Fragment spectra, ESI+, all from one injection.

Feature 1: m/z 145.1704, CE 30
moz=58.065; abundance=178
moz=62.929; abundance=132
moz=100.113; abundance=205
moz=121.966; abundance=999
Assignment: Tentative composition C8H21N2+. Much of the strong signal is not assigned to this ion. The spectrum may be mixed. RT 9.3 min.

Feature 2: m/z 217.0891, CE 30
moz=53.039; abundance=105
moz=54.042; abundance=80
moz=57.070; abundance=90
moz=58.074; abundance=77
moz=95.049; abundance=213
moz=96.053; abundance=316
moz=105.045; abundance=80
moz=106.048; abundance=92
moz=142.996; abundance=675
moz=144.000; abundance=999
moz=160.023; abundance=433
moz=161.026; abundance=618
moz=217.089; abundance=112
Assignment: Probably not a sample metabolite as such: magnesium adduct ion, MgC4H16N3O4Na+. Confidence 0.55. RT 9.3 min.

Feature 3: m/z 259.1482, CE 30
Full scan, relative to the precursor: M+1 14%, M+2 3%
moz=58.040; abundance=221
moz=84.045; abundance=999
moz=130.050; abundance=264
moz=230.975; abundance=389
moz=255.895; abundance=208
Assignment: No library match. No formula scored well. Low-mass fragments fit 84.045 C4H6NO+. RT 9.4 min.

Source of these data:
Organism or sample type: Homo sapiens
Acquired on: Thermo Q Exactive Plus Orbitrap
Study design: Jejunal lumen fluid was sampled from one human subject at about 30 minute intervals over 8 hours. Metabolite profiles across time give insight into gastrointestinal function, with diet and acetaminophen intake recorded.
Sample metadata: time: time point 2; method: HILIC, positive mode; material: jejunum lumen supernatant; factor: Time point 2
Dataset: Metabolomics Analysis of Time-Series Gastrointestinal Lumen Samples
